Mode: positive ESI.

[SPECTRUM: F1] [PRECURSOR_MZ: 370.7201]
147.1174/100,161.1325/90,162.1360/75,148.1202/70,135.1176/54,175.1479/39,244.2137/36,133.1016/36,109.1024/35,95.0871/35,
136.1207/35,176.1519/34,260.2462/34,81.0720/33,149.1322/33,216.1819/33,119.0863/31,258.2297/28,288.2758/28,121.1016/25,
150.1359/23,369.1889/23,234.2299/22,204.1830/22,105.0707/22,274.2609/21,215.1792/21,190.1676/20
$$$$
By mass alone: 161.1325 C12H17+, 149.1322 C11H17+, 147.1174 C11H15+, 135.1176 C10H15+, 133.1016 C10H13+, 121.1016 C9H13+, 119.0863 C9H11+, 105.0707 C8H9+. RT = 10.7 min

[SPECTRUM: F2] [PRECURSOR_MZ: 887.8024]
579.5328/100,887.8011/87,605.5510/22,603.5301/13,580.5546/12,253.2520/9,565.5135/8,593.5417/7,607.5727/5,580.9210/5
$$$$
Likely formula C57H106O6 ([M+H]+, ion C57H107O6+). (p = 0.76). RT = 10.9 min.
Peaks:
  m/z 253.2520 C17H33O+
  m/z 579.5328 C37H71O4+
  m/z 605.5510 C39H73O4+
  m/z 887.8011 C57H107O6+ (precursor)

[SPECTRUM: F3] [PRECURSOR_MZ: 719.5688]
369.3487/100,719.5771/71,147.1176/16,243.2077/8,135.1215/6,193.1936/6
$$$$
Tentatively the lipid CE 22:6 (C49H76O2, [M+Na]+). This scan alone may not settle the call. (p = 0.69). RT = 10.5 min.
Peaks:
  m/z 147.1176 C11H15+
  m/z 719.5771 C49H76NaO2+ (precursor)

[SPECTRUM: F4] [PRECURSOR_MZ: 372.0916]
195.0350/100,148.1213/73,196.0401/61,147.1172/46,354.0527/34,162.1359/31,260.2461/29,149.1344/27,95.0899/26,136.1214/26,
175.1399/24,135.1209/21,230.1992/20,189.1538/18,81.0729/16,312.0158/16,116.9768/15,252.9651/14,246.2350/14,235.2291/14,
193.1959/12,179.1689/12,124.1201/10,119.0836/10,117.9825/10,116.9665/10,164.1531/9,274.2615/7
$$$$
By mass alone: 147.1172 C11H15+. RT = 10.7 min

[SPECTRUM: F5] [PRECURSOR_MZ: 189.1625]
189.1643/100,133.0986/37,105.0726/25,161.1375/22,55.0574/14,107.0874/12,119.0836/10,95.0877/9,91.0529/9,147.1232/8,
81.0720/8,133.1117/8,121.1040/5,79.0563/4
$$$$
The ion is C14H21+. This scan alone may not settle the call. Much of the strong signal is not assigned to this ion. RT = 10.7 min

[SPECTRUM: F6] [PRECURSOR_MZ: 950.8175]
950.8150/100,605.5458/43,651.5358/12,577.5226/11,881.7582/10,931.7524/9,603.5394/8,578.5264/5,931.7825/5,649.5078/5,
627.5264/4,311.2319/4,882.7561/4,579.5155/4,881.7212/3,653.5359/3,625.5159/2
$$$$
The ion is C61H108NO6+. RT = 10.6 min

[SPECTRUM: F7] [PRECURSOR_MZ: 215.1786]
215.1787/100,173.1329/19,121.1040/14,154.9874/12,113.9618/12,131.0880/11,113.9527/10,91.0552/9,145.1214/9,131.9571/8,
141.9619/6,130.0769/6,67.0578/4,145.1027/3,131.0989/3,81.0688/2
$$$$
Mass differences fit C3H6 to 173.1329. By mass alone: 173.1329 C13H17+. RT = 10.7 min

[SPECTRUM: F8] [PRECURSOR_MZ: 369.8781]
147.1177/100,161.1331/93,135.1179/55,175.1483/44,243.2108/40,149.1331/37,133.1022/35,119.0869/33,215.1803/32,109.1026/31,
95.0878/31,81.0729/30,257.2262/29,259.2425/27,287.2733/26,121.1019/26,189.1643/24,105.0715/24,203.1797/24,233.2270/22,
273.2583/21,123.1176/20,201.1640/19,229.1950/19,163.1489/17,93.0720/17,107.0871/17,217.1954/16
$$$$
By mass alone: 163.1489 C12H19+, 161.1331 C12H17+, 149.1331 C11H17+, 147.1177 C11H15+, 123.1176 C9H15+, 121.1019 C9H13+. RT = 10.7 min

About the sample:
Organism: Homo sapiens
Method: QTOF positive mode
Material: plasma
Dataset: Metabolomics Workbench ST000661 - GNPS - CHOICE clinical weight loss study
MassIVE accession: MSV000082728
